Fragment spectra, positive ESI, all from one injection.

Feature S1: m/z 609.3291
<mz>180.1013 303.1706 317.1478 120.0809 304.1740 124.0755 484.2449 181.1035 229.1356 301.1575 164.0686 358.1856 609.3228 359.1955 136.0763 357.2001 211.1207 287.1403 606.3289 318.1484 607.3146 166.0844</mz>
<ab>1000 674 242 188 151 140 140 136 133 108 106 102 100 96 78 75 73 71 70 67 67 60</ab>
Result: Ion formula probably C33H45N4O7+. This scan alone may not settle the call. RT 3.0 min.
Structure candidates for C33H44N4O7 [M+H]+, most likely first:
- CCC1=C(C)C(Cc2[nH]c(Cc3[nH]c(CC4NC(=O)C(C)=C4CCO)c(C)c3CCC(=O)O)c(CCC(=O)O)c2C)NC1=O: 12%
- something else: 88%
Annotated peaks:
- m/z 120.0809 C8H10N+
- m/z 124.0755 C7H10NO+
- m/z 136.0763 C8H10NO+
- m/z 164.0686 C7H8N4O+•
- m/z 180.1013 C10H14NO2+
- m/z 301.1575 C22H21O+
- m/z 303.1706 C17H23N2O3+
- m/z 317.1478 C17H21N2O4+
- m/z 357.2001 C17H29N2O6+
- m/z 358.1856 C17H28NO7+
- m/z 359.1955 C20H27N2O4+
- m/z 609.3228 C33H45N4O7+ precursor

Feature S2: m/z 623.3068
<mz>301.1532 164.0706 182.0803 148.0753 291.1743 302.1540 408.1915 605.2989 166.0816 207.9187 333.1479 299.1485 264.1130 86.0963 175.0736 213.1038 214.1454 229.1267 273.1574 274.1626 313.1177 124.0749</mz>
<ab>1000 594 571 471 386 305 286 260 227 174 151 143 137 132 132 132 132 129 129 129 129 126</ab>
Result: Small ions: 86.0963 C5H12N+. Ranked ion formulas (unconfirmed): C33H43N4O8+ (score 0.11, explains 89%). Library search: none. RT 3.0 min.

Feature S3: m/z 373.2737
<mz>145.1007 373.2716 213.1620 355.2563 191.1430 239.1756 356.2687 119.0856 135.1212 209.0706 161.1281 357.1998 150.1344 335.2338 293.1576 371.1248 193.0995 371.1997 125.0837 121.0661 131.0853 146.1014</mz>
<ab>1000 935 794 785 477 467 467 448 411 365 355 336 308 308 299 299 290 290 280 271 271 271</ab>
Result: Ion formula C24H37O3+; adduct and structure open. RT 3.0 min.
